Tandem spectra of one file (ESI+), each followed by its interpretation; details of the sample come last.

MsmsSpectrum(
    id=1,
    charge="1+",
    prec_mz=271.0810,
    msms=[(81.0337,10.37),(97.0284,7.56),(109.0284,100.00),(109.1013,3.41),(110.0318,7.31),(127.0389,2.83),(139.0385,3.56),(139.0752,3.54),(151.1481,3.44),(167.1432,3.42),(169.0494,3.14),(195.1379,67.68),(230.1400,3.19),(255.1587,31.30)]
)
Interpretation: Composition C12H15O7+; not identified further. This scan alone may not settle the call. Confidence 0.96. RT 4.1 min.
Annotated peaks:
  81.0337: C5H5O+ loss of C7H10O6
  97.0284: C5H5O2+ loss of C7H10O5
  109.0284: C6H5O2+ loss of C6H10O5

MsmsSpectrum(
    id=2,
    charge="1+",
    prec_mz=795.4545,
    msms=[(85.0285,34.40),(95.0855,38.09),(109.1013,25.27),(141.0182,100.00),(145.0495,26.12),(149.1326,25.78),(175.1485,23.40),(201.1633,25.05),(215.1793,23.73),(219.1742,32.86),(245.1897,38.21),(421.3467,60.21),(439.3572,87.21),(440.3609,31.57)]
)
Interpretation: Likely formula C42H66O14 ([M+H]+, ion C42H67O14+). Confidence 0.87. RT 4.6 min.
Chance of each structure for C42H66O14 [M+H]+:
  CC1(C)CC(=O)C2(C)CCC3(C)C(=CCC4C5(C)CCC(OC6OC(C(=O)O)C(O)C(O)C6OC6OC(CO)C(O)C(O)C6O)C(C)(CO)C5CCC43C)C2C1 14%
  something else 86%
Annotated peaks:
  85.0285: C4H5O2+
  95.0855: C7H11+
  109.1013: C8H13+
  141.0182: C6H5O4+
  145.0495: C6H9O4+
  149.1326: C11H17+
  175.1485: C13H19+
  201.1633: C15H21+
  215.1793: C16H23+
  219.1742: C15H23O+
  245.1897: C17H25O+
  421.3467: C30H45O+
  439.3572: C30H47O2+

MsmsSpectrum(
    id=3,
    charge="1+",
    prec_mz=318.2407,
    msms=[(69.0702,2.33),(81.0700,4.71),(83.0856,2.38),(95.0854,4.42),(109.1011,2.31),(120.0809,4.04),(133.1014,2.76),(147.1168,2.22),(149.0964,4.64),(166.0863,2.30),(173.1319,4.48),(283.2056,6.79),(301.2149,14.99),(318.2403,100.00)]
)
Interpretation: Precursor loses NH3 to 301.2149. Candidate ion formulas, none certain: C20H32NO2+ (100% of fragment height). If C20H32NO2+: main product ions: 301.2149 C20H29O2+, 283.2056 C20H27O+, 173.1319 C13H17+, 166.0863 C9H12NO2+, 149.0964 C10H13O+, 147.1168 C11H15+, 133.1014 C10H13+, 120.0809 C8H10N+, 109.1011 C8H13+, 95.0854 C7H11+, 83.0856 C6H11+, 81.0700 C6H9+, 69.0702 C5H9+. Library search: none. RT 4.9 min.

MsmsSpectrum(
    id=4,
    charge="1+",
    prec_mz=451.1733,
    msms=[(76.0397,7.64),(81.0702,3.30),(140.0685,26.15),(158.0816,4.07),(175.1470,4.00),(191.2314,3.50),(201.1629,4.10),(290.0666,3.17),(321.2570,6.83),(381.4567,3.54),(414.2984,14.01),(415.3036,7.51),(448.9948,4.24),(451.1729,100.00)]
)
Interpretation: Ion formula probably C24H28NaO7+. Another ion of the same compound would help confirm this. RT 4.4 min.

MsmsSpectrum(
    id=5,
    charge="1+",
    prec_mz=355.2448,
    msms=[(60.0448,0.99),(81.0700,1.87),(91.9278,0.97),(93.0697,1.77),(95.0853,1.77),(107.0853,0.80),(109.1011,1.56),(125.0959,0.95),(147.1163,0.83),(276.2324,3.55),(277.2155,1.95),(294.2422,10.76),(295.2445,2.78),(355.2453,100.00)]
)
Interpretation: Low-mass fragments fit 147.1163 C11H15+, 109.1011 C8H13+, 107.0853 C8H11+, 95.0853 C7H11+, 93.0697 C7H9+, 81.0700 C6H9+, 60.0448 C2H6NO+. No confident formula. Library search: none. RT 3.7 min.

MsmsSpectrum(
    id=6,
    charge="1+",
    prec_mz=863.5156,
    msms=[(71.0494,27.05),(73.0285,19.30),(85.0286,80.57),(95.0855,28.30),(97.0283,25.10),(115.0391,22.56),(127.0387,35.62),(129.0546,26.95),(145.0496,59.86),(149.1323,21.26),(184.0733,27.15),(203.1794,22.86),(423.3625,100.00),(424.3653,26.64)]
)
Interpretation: Low-mass fragments fit 149.1323 C11H17+, 115.0391 C5H7O3+, 95.0855 C7H11+, 85.0286 C4H5O2+, 73.0285 C3H5O2+, 71.0494 C4H7O+. No confident formula. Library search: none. RT 4.7 min.

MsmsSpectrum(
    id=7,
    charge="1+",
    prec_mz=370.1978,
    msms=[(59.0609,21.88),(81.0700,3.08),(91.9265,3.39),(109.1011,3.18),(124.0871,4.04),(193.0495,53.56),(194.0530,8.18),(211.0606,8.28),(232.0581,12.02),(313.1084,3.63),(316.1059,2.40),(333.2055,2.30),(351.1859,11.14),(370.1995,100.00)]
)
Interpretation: Ion formula probably C20H29NNaO4+. Another ion of the same compound would help confirm this. Confidence 0.70. RT 4.8 min.
Annotated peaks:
  81.0700: C6H9+
  109.1011: C8H13+
  193.0495: C10H9O4+ loss of C10H20NNa
  211.0606: C11H10NNaO2+•
  232.0581: C10H11NNaO4+ loss of C10H18
  333.2055: C20H29O4+ loss of NNa
  370.1995: C20H29NNaO4+ precursor

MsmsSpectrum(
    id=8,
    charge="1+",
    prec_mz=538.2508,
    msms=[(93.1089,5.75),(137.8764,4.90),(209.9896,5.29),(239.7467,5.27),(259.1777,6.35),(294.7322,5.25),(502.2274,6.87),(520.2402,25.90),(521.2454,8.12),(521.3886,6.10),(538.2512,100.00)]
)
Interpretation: Precursor loses H2O to 520.2402. No confident formula. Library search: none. RT 4.0 min.

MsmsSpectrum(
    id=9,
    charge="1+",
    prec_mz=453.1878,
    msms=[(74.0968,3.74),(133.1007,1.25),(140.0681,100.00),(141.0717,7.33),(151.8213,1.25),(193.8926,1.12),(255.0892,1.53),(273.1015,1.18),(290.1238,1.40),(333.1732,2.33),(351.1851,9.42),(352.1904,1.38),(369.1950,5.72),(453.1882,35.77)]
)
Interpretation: Ion formula probably C24H30NaO7+. Another ion of the same compound would help confirm this. Much of the strong signal is not assigned to this ion. RT 4.8 min.

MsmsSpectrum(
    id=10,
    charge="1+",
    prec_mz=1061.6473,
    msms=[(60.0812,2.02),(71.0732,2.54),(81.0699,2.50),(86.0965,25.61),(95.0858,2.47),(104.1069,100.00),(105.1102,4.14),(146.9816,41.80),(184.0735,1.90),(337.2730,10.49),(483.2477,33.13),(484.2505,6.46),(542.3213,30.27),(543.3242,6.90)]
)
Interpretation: Ion formula probably C52H100N2NaO14P2+. Confidence 0.62. RT 5.0 min.
Annotated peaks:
  86.0965: C5H12N+
  104.1069: C5H14NO+
  146.9816: C2H5NaO4P+

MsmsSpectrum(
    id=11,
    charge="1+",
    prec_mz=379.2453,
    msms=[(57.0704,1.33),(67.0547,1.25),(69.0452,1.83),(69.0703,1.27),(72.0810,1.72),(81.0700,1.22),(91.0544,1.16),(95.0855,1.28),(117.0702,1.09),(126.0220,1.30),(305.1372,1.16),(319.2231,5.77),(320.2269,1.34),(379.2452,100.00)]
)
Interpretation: Likely formula C20H36O5 ([M+Na]+, ion C20H36NaO5+). Confidence 0.74. RT 5.1 min.
Annotated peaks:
  57.0704: C4H9+
  67.0547: C5H7+
  69.0703: C5H9+
  81.0700: C6H9+
  91.0544: C7H7+
  95.0855: C7H11+
  117.0702: C9H9+
  319.2231: C18H32NaO3+ loss of C2H4O2
  379.2452: C20H36NaO5+ precursor

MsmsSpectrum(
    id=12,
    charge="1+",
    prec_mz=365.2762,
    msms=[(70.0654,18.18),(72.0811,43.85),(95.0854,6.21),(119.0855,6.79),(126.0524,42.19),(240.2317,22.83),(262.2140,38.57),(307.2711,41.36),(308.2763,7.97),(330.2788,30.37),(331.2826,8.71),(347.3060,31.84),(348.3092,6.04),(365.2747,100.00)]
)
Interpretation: Low-mass fragments fit 119.0855 C9H11+, 95.0854 C7H11+, 72.0811 C4H10N+, 70.0654 C4H8N+. Commonly read as 70.0654 (proline immonium), though other structures fit. No confident formula. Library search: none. RT 4.3 min.

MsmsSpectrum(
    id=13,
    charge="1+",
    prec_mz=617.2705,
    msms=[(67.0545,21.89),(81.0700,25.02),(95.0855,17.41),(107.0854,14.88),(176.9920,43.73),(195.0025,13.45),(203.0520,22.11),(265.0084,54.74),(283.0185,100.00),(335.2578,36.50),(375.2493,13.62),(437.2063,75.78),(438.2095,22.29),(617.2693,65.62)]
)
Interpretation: A weak lead: LPI 18:3, C27H47O12P, [M+Na]+. Confidence 0.68. RT 4.9 min.
Annotated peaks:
  67.0545: C5H7+
  81.0700: C6H9+
  95.0855: C7H11+
  107.0854: C8H11+
  176.9920: C3H7NaO5P+
  195.0025: C3H9NaO6P+
  203.0520: C6H12NaO6+
  265.0084: C6H11NaO8P+
  283.0185: C6H13NaO9P+
  335.2578: C21H35O3+
  375.2493: C21H36NaO4+
  437.2063: C21H35NaO6P+ loss of C6H12O6
  617.2693: C27H47NaO12P+ precursor

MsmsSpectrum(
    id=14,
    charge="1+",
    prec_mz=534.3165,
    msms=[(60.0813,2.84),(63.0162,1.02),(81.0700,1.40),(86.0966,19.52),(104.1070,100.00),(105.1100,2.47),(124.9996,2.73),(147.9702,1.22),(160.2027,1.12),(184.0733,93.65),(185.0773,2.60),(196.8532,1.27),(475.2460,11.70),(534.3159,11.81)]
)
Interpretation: Likely the lipid PC 18:2 (C26H48NO8P, [M+H]+). Confidence 0.88. RT 4.4 min.
Annotated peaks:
  86.0966: C5H12N+
  104.1070: C5H14NO+
  184.0733: C5H15NO4P+
  475.2460: C23H40O8P+ loss of C3H9N
  534.3159: C26H49NO8P+ precursor

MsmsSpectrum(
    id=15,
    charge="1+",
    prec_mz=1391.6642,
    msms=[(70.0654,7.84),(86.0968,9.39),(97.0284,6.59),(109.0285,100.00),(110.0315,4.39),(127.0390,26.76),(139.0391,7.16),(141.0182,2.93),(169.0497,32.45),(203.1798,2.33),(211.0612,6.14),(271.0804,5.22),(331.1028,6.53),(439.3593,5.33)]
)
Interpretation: Low-mass fragments fit 86.0968 C5H12N+, 70.0654 C4H8N+. No confident formula. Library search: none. RT 4.1 min.

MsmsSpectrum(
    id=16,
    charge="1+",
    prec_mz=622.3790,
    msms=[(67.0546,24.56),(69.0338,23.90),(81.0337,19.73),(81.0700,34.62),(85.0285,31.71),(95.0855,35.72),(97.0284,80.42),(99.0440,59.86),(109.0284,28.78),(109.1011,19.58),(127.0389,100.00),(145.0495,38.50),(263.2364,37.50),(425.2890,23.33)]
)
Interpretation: [M+NH4]+ of C30H52O12; a weak lead is CCCCCC=CCC=CCCCCCCCC(=O)OCC1OC(OC2OC(CO)C(O)C(O)C2O)C(O)C(O)C1O or something close to it. Confidence 0.52. RT 5.1 min.
Chance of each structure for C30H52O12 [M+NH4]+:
  CCCCCC=CCC=CCCCCCCCC(=O)OCC1(OC2OC(CO)C(O)C(O)C2O)OC(CO)C(O)C1O 6%
  CCCCCC=CCC=CCCCCCCCC(=O)OCC1OC(OC2(CO)OC(CO)C(O)C2O)C(O)C(O)C1O 6%
  CCCCCC=CCC=CCCCCCCCC(=O)OCC1OC(CO)(OC2OC(CO)C(O)C(O)C2O)C(O)C1O 3%
  CCCCCC=CCC=CCCCCCCCC(=O)OCC1OC(OC2OC(CO)C(O)C(O)C2O)C(O)C(O)C1O 3%
  something else 82%
Annotated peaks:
  67.0546: C5H7+
  69.0338: C4H5O+
  81.0337: C5H5O+
  81.0700: C6H9+
  85.0285: C4H5O2+
  95.0855: C7H11+
  97.0284: C5H5O2+
  99.0440: C5H7O2+
  109.0284: C6H5O2+
  109.1011: C8H13+
  127.0389: C6H7O3+
  145.0495: C6H9O4+
  263.2364: C18H31O+
  425.2890: C24H41O6+ loss of C6H15NO6

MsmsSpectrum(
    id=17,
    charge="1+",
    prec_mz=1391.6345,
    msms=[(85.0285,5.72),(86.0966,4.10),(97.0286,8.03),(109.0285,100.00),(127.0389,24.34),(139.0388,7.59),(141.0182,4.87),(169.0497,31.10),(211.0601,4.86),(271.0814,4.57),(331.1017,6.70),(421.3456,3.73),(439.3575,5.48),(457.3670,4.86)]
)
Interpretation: Low-mass fragments fit 97.0286 C5H5O2+, 85.0285 C4H5O2+. No confident formula. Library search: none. RT 4.1 min.

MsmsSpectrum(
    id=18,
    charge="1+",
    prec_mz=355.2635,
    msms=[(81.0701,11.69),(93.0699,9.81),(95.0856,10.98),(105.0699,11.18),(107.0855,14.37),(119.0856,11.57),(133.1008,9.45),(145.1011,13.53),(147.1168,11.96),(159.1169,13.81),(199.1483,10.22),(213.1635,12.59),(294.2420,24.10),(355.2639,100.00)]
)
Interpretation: Likely formula C24H38O4 ([M+H-2H2O]+, ion C24H35O2+). Confidence 0.84. RT 4.3 min.
Chance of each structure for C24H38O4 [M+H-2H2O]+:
  Apocholic acid, CC(CCC(=O)O)C1CCC2=C3CCC4CC(O)CCC4(C)C3CC(O)C21C 18%
  CC(CCC(=O)O)C1CCC2C3C(O)CC4CCC=CC4(C)C3CC(O)C12C 10%
  3alpha,7beta-Dihydroxy-5beta-chol-22-en-24-oic Acid, CC(C=CC(=O)O)C1CCC2C3C(O)CC4CC(O)CCC4(C)C3CCC12C 7%
  something else 65%
Annotated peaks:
  81.0701: C6H9+
  93.0699: C7H9+
  95.0856: C7H11+
  105.0699: C8H9+
  107.0855: C8H11+
  119.0856: C9H11+
  133.1008: C10H13+
  145.1011: C11H13+
  147.1168: C11H15+
  159.1169: C12H15+ loss of C12H20O2
  199.1483: C15H19+ loss of C9H16O2
  213.1635: C16H21+ loss of C8H14O2
  355.2639: C24H35O2+ precursor

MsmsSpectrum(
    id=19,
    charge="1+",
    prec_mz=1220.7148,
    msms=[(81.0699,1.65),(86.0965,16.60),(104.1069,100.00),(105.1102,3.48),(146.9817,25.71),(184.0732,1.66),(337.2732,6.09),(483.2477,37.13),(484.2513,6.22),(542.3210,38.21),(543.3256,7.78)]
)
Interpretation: Low-mass fragments fit 104.1069 C5H14NO+, 86.0965 C5H12N+. Commonly read as 104.1069 (choline), though other structures fit. No confident formula. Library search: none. RT 5.0 min.

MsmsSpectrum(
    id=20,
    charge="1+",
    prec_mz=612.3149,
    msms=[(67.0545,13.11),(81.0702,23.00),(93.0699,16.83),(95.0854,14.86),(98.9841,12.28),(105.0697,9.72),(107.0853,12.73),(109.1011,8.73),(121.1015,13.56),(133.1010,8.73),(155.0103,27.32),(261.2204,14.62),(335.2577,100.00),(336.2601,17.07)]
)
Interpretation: Low-mass fragments fit 133.1010 C10H13+, 121.1015 C9H13+, 109.1011 C8H13+, 107.0853 C8H11+, 105.0697 C8H9+, 95.0854 C7H11+, 93.0699 C7H9+, 81.0702 C6H9+, 67.0545 C5H7+. Candidate ion formulas, none certain: C27H51NO12P+ (95% of fragment height). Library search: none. RT 4.9 min.

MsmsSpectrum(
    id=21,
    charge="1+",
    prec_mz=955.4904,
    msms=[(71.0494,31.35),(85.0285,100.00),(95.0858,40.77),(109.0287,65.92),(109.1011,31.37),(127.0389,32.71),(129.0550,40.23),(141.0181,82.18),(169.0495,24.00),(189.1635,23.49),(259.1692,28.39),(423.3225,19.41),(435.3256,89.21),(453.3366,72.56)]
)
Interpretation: Low-mass fragments fit 129.0550 C6H9O3+, 109.1011 C8H13+, 109.0287 C6H5O2+, 95.0858 C7H11+, 85.0285 C4H5O2+, 71.0494 C4H7O+. No confident formula. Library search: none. RT 4.2 min.

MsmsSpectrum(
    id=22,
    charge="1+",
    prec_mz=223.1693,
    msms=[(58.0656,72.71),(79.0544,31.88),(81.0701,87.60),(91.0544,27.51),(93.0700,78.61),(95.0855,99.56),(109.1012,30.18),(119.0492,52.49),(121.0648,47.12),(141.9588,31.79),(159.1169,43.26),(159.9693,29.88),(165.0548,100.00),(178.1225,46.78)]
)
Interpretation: Composition C14H23O2+; not identified further. Confidence 0.99. RT 3.9 min.
Chance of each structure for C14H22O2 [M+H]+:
  14-methyl-1-oxacyclotetradeca-3,5-dien-2-one, CC1CCCCCCCC=CC=CC(=O)O1 5%
  13-ethyl-1-oxacyclotrideca-6,9-dien-2-one, CCC1CCC=CCC=CCCCC(=O)O1 4%
  something else 91%
Annotated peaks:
  79.0544: C6H7+ loss of C8H16O2
  81.0701: C6H9+ loss of C8H14O2
  91.0544: C7H7+ loss of C7H16O2
  93.0700: C7H9+ loss of C7H14O2
  95.0855: C7H11+ loss of C7H12O2
  109.1012: C8H13+ loss of C6H10O2
  119.0492: C8H7O+ loss of C6H16O
  121.0648: C8H9O+ loss of C6H14O
  159.1169: C12H15+ loss of C2H8O2

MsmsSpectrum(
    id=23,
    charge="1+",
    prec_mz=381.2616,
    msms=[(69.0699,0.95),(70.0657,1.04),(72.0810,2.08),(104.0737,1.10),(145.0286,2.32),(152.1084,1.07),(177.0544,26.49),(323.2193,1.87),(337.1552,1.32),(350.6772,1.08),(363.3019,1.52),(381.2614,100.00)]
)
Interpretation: Ion formula probably C20H38NaO5+. This scan alone may not settle the call. RT 3.8 min.

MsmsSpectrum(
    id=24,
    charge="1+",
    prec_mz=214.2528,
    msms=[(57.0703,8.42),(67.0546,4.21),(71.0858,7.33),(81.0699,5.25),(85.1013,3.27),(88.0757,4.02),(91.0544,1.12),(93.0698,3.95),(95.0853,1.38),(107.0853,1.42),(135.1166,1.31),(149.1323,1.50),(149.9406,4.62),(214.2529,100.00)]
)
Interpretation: Composition C14H32N+; not identified further. RT 4.9 min.

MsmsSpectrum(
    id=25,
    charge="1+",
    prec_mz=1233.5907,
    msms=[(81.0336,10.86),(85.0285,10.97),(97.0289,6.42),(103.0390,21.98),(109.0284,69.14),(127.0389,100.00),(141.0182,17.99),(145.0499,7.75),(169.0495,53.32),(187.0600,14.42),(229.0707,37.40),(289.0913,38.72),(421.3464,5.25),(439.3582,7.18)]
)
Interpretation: Ion formula probably C59H93O27+. Confidence 0.80. RT 3.7 min.
Annotated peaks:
  81.0336: C5H5O+
  85.0285: C4H5O2+
  97.0289: C5H5O2+
  103.0390: C4H7O3+
  109.0284: C6H5O2+
  127.0389: C6H7O3+
  141.0182: C6H5O4+
  145.0499: C6H9O4+
  169.0495: C8H9O4+
  187.0600: C8H11O5+
  229.0707: C10H13O6+
  289.0913: C12H17O8+
  421.3464: C30H45O+
  439.3582: C30H47O2+

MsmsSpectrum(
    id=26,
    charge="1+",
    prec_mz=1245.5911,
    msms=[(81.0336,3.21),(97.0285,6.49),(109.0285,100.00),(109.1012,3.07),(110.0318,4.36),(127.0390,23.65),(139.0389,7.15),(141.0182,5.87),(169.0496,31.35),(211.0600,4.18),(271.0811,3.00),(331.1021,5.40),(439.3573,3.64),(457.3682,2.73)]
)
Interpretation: [M+H]+ of C60H92O27; a weak lead is Soyasaponin Ah, CC(=O)OCC1OC(OC2C(O)COC(OC3C(O)C(C)(C)CC4C5=CCC6C7(C)CCC(OC8OC(C(=O)O)C(O)C(O)C8OC8OCC(O)C(O)C8O)C(C)(CO)C7CCC6(C)C5(C)CCC43C)C2O)C(OC(C)=O)C(OC(C)=O)C1OC(C)=O or something close to it. Confidence 0.51. RT 4.2 min.
Chance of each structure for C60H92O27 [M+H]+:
  Soyasaponin Ah, CC(=O)OCC1OC(OC2C(O)COC(OC3C(O)C(C)(C)CC4C5=CCC6C7(C)CCC(OC8OC(C(=O)O)C(O)C(O)C8OC8OCC(O)C(O)C8O)C(C)(CO)C7CCC6(C)C5(C)CCC43C)C2O)C(OC(C)=O)C(OC(C)=O)C1OC(C)=O 51%
  something else 49%
Annotated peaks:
  97.0285: C5H5O2+
  109.0285: C6H5O2+
  127.0390: C6H7O3+
  139.0389: C7H7O3+
  141.0182: C6H5O4+
  169.0496: C8H9O4+
  211.0600: C10H11O5+
  331.1021: C14H19O9+

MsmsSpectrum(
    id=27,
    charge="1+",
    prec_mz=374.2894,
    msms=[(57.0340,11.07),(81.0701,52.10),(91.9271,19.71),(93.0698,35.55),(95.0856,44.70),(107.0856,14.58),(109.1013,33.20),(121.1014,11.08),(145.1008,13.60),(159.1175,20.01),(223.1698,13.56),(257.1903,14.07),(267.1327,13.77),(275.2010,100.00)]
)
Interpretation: Likely formula C20H36O5 ([M+NH4]+, ion C20H40NO5+). Confidence 0.84. RT 3.9 min.
Annotated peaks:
  57.0340: C3H5O+
  81.0701: C6H9+
  93.0698: C7H9+
  95.0856: C7H11+
  107.0856: C8H11+
  109.1013: C8H13+
  121.1014: C9H13+
  145.1008: C11H13+
  159.1175: C12H15+
  257.1903: C18H25O+ loss of C2H15NO4
  275.2010: C18H27O2+ loss of C2H13NO3

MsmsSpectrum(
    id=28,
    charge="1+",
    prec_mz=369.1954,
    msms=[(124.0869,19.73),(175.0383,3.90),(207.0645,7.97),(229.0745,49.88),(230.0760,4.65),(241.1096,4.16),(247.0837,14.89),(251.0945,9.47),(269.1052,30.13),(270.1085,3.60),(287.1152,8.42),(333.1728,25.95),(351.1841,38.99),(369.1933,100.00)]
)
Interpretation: Precursor loses H2O to 351.1841. Candidate ion formulas, none certain: C17H29N4O3S+ (66% of fragment height). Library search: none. RT 3.8 min.

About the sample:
Organism or sample type: Mus musculus
MS platform: Q Exactive
Preparation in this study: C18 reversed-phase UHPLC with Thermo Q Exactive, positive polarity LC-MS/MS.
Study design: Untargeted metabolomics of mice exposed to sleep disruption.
Treatment: sleep disruption (group not specified)
Strain: C57BL/6N
Method: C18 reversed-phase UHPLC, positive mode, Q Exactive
Study: ONR MouseStudy
